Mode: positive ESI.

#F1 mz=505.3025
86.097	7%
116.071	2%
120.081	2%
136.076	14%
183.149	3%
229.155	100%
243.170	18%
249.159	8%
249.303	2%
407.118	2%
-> Tentatively CCC(C)C(NC(=O)C1CCCN1C(=O)C(NC(=O)C(N)Cc1ccc(O)cc1)C(C)CC)C(=O)O or a related isomer (C26H40N4O6, [M+H]+). Confidence 0.52. Eluted at 2.9 min.
Fragment ions: 249.159 C14H21N2O2+; 243.170 C12H23N2O3+; 229.155 C11H21N2O3+; 136.076 C8H10NO+; 86.097 C5H12N+
Candidates for C26H40N4O6 [M+H]+, with the chance of each: CCC(C)C(NC(=O)C1CCCN1C(=O)C(NC(=O)C(N)Cc1ccc(O)cc1)C(C)CC)C(=O)O 13%; none of these 87%

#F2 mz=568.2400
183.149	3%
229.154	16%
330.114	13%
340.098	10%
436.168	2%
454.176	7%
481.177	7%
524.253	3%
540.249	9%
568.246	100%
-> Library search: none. No formula scored well. Eluted at 2.9 min.

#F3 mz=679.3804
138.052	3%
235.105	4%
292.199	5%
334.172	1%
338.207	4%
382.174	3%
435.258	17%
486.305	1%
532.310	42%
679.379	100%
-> Likely CC(C)C(N)C(=O)NC(C(=O)NC(C(=O)N1CCCC1C(=O)N1CCCC1C(=O)NC(Cc1ccccc1)C(=O)O)C(C)C)C(C)C or a close isomer (C34H52N6O7, [M+Na]+). Confidence 0.76. Eluted at 2.9 min.
Fragment ions: 679.379 precursor; 532.310 C25H43N5NaO6+; 138.052 C5H9NNaO2+
Candidates for C34H52N6O7 [M+Na]+, with the chance of each: CC(C)C(N)C(=O)NC(C(=O)NC(C(=O)N1CCCC1C(=O)N1CCCC1C(=O)NC(Cc1ccccc1)C(=O)O)C(C)C)C(C)C 76%; none of these 24%

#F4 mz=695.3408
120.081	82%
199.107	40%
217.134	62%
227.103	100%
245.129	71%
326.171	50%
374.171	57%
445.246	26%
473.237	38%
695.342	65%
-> C35H47N6O9+; most likely C35H46N6O9 as [M+H]+. No structure assigned. Confidence 0.88. Eluted at 2.9 min.
Fragment ions: 695.342 precursor; 473.237 C19H33N6O8+; 445.246 C23H33N4O5+; 374.171 C19H24N3O5+; 326.171 C15H24N3O5+; 245.129 C14H17N2O2+; 227.103 C10H15N2O4+; 217.134 C13H17N2O+; 199.107 C9H15N2O3+; 120.081 C8H10N+
Candidates for C35H46N6O9 [M+H]+, with the chance of each: CC(C)C(NC(=O)C(CCC(=O)O)NC(=O)C1CCCN1C(=O)C(N)Cc1ccccc1)C(=O)NC(Cc1ccccc1)C(=O)NCC(=O)O (in silico) 20%; none of these 80%

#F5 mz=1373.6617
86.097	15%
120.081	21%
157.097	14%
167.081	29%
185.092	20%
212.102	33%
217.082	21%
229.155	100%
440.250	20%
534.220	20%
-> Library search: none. No formula scored well. By mass alone: 157.097 C7H13N2O2+, 120.081 C8H10N+, 86.097 C5H12N+. Eluted at 2.9 min.

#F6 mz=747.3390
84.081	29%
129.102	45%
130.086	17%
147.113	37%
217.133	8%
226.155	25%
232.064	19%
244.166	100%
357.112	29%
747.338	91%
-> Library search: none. No formula scored well. By mass alone: 147.113 C6H15N2O2+, 84.081 C5H10N+. Eluted at 2.8 min.

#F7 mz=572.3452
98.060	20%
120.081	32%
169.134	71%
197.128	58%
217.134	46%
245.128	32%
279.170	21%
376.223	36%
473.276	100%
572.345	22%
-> Tentatively CC(C)CC(NC(=O)C(Cc1ccccc1)NC(=O)C1CCCN1C(=O)C1CCCN1C(=O)C(N)C(C)C)C(=O)O or a related isomer (C30H45N5O6, [M+H]+). Confidence 0.57. Eluted at 3.0 min.
Fragment ions: 572.345 precursor; 473.276 C25H37N4O5+ (C5H9NO lost); 376.223 C20H30N3O4+; 279.170 C15H23N2O3+; 245.128 C14H17N2O2+; 217.134 C13H17N2O+; 197.128 C10H17N2O2+; 169.134 C9H17N2O+; 120.081 C8H10N+; 98.060 C5H8NO+
Candidates for C30H45N5O6 [M+H]+, with the chance of each: CC(C)CC(NC(=O)C(Cc1ccccc1)NC(=O)C1CCCN1C(=O)C1CCCN1C(=O)C(N)C(C)C)C(=O)O 57%; CCC(C)C(NC(=O)C(Cc1ccccc1)NC(=O)C1CCCN1C(=O)C1CCCN1C(=O)C(N)C(C)C)C(=O)O (in silico) 5%; none of these 38%

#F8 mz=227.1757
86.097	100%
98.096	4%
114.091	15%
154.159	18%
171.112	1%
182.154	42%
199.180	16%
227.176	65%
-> Tentatively Cyclo(L-leucyl-leucyl), CC(C)CC1NC(=O)C(CC(C)C)NC1=O or a related isomer (C12H22N2O2, [M+H]+). Likely class: Carboxylic acids and derivatives. Confidence 0.51. Eluted at 3.0 min.
Fragment ions: 227.176 precursor; 199.180 C11H23N2O+ (CO lost); 182.154 C11H20NO+ (CH3NO lost); 154.159 C10H20N+ (C2H3NO2 lost); 114.091 C6H12NO+; 86.097 C5H12N+
Candidates for C12H22N2O2 [M+H]+, with the chance of each: Cyclo(L-leucyl-leucyl), CC(C)CC1NC(=O)C(CC(C)C)NC1=O 51%; Cyclo-(Leu-Ile), CCC(C)C1N=C(O)C(CC(C)C)N=C1O 4%; none of these 45%

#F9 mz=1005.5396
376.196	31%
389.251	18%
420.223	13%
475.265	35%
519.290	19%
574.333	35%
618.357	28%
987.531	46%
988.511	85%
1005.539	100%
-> Tentative composition C48H74N10NaO12+. Confidence 0.63. Eluted at 3.0 min.
Fragment ions: 1005.539 precursor; 988.511 C48H71N9NaO12+ (NH3 lost); 987.531 C48H72N10NaO11+ (H2O lost)

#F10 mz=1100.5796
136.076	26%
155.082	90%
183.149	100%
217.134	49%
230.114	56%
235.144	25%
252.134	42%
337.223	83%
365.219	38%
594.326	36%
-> Tentatively CCC(C)C(NC(=O)C1CCCN1C(=O)CNC(=O)C1CCCN1C(=O)C(Cc1ccccc1)NC(=O)C1CCCN1C(=O)C(Cc1ccc(O)cc1)NC(=O)C(N)C(C)C)C(=O)N1CCCC1C(=O)NC(CC(N)=O)C(=O)O or a related isomer (C55H77N11O13, [M+H]+). Likely class: Carboxylic acids and derivatives. Confidence 0.53. Eluted at 2.9 min.
Fragment ions: 252.134 C12H18N3O3+; 235.144 C13H19N2O2+; 230.114 C9H16N3O4+; 217.134 C13H17N2O+; 183.149 C10H19N2O+; 155.082 C7H11N2O2+; 136.076 C8H10NO+
Candidates for C55H77N11O13 [M+H]+, with the chance of each: CCC(C)C(NC(=O)C1CCCN1C(=O)CNC(=O)C1CCCN1C(=O)C(Cc1ccccc1)NC(=O)C1CCCN1C(=O)C(Cc1ccc(O)cc1)NC(=O)C(N)C(C)C)C(=O)N1CCCC1C(=O)NC(CC(N)=O)C(=O)O 53%; none of these 47%

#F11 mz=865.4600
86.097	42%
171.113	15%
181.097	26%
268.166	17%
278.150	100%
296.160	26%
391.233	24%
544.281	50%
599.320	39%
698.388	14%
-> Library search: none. No formula scored well. By mass alone: 86.097 C5H12N+. Eluted at 2.8 min.

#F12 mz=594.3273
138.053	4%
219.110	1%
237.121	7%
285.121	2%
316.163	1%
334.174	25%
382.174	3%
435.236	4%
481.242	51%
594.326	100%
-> Tentatively CC(C)CC(NC(=O)C(Cc1ccccc1)NC(=O)C1CCCN1C(=O)C1CCCN1C(=O)C(N)C(C)C)C(=O)O or a related isomer (C30H45N5O6, [M+Na]+). Likely class: Polypeptides. Confidence 0.52. Eluted at 3.0 min.
Fragment ions: 594.326 precursor; 435.236 C23H32N4NaO3+; 237.121 C10H18N2NaO3+; 138.053 C5H9NNaO2+
Candidates for C30H45N5O6 [M+Na]+, with the chance of each: CC(C)CC(NC(=O)C(Cc1ccccc1)NC(=O)C1CCCN1C(=O)C1CCCN1C(=O)C(N)C(C)C)C(=O)O 37%; CCC(C)C(NC(=O)C(Cc1ccccc1)NC(=O)C1CCCN1C(=O)C1CCCN1C(=O)C(N)C(C)C)C(=O)O (in silico) 7%; none of these 56%

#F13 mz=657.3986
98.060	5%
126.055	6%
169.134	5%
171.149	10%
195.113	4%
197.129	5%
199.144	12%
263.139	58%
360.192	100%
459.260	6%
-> Likely CC(C)C(N)C(=O)NC(C(=O)NC(C(=O)N1CCCC1C(=O)N1CCCC1C(=O)NC(Cc1ccccc1)C(=O)O)C(C)C)C(C)C or a close isomer (C34H52N6O7, [M+H]+). Likely class: Polypeptides. Confidence 0.72. Eluted at 2.9 min.
Fragment ions: 459.260 C24H35N4O5+; 360.192 C19H26N3O4+; 263.139 C14H19N2O3+; 199.144 C10H19N2O2+; 197.129 C10H17N2O2+; 171.149 C9H19N2O+; 169.134 C9H17N2O+; 126.055 C6H8NO2+; 98.060 C5H8NO+
Candidates for C34H52N6O7 [M+H]+, with the chance of each: CC(C)C(N)C(=O)NC(C(=O)NC(C(=O)N1CCCC1C(=O)N1CCCC1C(=O)NC(Cc1ccccc1)C(=O)O)C(C)C)C(C)C 72%; none of these 28%

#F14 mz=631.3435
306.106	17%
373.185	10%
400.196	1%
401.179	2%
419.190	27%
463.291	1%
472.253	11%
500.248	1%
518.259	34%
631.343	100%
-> C29H48N6NaO8+; most likely C29H48N6O8 as [M+Na]+. No structure assigned. Confidence 0.82. Eluted at 3.0 min.
Fragment ions: 631.343 precursor; 500.248 C23H35N5NaO6+

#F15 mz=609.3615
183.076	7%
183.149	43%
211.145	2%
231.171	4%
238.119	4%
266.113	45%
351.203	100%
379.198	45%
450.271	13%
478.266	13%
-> C29H49N6O8+; most likely C29H48N6O8 as [M+H]+. No structure assigned. Confidence 0.86. Eluted at 3.0 min.
Fragment ions: 478.266 C23H36N5O6+; 450.271 C22H36N5O5+; 379.198 C18H27N4O5+; 266.113 C12H16N3O4+; 231.171 C11H23N2O3+; 183.149 C10H19N2O+; 183.076 C8H11N2O3+

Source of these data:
Organisms in the study include: Pseudomonas, Bacillus
MS platform: Q Exactive
Time: 72 hours
Study: Pseud Bac timecourse
